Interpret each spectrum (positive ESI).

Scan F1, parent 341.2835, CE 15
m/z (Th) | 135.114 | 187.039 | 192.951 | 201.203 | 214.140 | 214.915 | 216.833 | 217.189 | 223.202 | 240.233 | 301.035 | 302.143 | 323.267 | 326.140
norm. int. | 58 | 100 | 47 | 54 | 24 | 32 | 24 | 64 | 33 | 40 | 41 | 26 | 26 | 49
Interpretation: The ion is C24H37O+. May be an in-source fragment. Much of the strong signal is not assigned to this ion. tR 7.5 min.

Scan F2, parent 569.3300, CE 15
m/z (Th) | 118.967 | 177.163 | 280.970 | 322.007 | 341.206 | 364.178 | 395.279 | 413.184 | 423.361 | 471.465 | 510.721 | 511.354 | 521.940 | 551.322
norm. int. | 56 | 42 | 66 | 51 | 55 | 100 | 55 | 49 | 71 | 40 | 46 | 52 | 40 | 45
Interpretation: The ion is C30H49O10+. This scan alone may not settle the call. Much of the strong signal is not assigned to this ion. tR 7.5 min.

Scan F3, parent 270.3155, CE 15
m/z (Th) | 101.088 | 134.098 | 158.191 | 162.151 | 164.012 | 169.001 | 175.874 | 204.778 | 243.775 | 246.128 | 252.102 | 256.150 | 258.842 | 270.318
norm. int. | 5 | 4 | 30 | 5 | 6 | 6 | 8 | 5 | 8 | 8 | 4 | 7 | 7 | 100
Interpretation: Ion formula probably C18H40N+. tR 7.9 min.

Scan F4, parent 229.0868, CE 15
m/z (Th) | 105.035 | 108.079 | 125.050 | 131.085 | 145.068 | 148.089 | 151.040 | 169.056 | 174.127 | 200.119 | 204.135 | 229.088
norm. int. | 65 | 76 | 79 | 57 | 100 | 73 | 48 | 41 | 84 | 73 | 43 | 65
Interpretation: The ion is C14H13O3+. This scan alone may not settle the call. Much of the strong signal is not assigned to this ion. tR 8.3 min.

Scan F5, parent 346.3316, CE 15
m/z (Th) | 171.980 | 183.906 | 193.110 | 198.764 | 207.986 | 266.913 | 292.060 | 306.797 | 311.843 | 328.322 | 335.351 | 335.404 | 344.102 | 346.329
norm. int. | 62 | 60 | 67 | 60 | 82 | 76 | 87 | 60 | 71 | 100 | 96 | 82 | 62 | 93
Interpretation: Ion formula probably C20H44NO3+. Much of the strong signal is not assigned to this ion. tR 8.3 min.

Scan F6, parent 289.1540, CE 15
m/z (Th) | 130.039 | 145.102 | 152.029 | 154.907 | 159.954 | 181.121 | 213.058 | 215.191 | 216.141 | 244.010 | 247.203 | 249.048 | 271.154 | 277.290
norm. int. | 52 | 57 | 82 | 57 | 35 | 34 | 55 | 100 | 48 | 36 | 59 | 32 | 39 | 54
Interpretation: By mass alone: 145.102 C11H13+. No formula scored well. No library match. tR 8.6 min.

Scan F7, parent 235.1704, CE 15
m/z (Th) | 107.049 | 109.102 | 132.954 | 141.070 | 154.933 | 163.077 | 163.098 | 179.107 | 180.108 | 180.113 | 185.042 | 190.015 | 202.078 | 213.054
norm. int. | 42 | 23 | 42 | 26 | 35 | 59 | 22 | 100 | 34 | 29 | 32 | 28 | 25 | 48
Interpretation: Ion formula probably C15H23O2+. This scan alone may not settle the call. Much of the strong signal is not assigned to this ion. tR 8.6 min.

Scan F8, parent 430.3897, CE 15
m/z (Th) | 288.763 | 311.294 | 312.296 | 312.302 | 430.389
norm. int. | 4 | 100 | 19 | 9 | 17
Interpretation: [M]+ of C25H52NO4; a weak lead is bis(2-hydroxyethyl)-methyl-(2-octadecanoyloxyethyl)azanium, CCCCCCCCCCCCCCCCCC(=O)OCC[N+](C)(CCO)CCO or something close to it. This scan alone may not settle the call. tR 8.8 min.
Annotated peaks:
- 311.294 C20H39O2+
- 430.389 precursor
Candidates, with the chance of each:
- bis(2-hydroxyethyl)-methyl-(2-octadecanoyloxyethyl)azanium, CCCCCCCCCCCCCCCCCC(=O)OCC[N+](C)(CCO)CCO as [M]+, p=0.56
- 2-(2-prop-2-enoxyethoxy)ethyl octadecanoate, C=CCOCCOCCOC(=O)CCCCCCCCCCCCCCCCC as [M+NH4]+, p=0.03
- 2-[2-[2-(methylamino)ethoxy]ethoxy]ethyl octadecanoate, CCCCCCCCCCCCCCCCCC(=O)OCCOCCOCCNC as [M+H]+, p=0.03
- other, p=0.38

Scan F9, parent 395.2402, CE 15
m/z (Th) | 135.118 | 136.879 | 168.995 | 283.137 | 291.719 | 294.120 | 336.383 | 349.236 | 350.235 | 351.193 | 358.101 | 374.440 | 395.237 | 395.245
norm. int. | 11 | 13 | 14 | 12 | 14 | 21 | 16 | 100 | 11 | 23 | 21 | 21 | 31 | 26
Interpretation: Losses from the precursor: CH2O2 to 349.236. By mass alone: 135.118 C10H15+. Tentative formulas, best first: C17H35N2O8+, score 0.10. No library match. tR 8.8 min.

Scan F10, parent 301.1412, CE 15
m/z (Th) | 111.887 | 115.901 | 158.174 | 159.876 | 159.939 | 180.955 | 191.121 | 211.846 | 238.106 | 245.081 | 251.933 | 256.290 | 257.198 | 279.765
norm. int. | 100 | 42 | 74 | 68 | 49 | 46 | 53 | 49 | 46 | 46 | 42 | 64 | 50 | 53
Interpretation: Losses from the precursor: C4H8 to 245.081. No formula scored well. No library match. tR 8.9 min.

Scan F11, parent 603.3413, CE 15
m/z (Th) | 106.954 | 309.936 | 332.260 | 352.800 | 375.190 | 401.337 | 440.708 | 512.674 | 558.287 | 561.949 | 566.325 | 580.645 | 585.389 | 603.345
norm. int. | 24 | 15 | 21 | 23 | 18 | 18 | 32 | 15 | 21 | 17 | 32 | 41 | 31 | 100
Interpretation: Losses from the precursor: C2H7N to 558.287. No formula scored well. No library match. The spectrum may be mixed. tR 9.0 min.

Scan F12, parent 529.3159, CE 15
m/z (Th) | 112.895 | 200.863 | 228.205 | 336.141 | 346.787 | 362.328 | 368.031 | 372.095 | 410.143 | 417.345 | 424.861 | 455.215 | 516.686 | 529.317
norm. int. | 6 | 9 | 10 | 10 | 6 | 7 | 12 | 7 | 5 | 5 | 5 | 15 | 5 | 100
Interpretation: Ion formula probably C29H46NaO7+. Another ion of the same compound would help confirm this. tR 9.1 min.

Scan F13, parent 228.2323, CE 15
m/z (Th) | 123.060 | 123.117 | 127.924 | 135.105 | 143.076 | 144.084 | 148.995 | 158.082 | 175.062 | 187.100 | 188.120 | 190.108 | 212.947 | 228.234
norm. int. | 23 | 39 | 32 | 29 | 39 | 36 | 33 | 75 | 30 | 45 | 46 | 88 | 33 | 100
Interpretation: No formula scored well. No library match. tR 9.4 min.

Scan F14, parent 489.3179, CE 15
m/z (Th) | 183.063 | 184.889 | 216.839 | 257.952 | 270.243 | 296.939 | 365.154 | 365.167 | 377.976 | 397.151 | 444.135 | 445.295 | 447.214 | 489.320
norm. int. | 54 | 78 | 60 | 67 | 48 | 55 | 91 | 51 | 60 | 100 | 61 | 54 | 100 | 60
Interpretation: Ion formula probably C23H48NNaO6P+. What was isolated is the M+1 isotope of that ion. tR 9.5 min.

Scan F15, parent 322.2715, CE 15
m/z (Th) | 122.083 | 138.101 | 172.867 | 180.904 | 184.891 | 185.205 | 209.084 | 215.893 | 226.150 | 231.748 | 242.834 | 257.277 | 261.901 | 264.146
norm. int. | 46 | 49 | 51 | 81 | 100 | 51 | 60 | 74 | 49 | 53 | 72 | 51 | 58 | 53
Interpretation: Ion formula probably C18H37NNaO2+. Another ion of the same compound would help confirm this. Much of the strong signal is not assigned to this ion. tR 9.5 min.

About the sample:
Acquired on: Waters SYNAPT G2-S
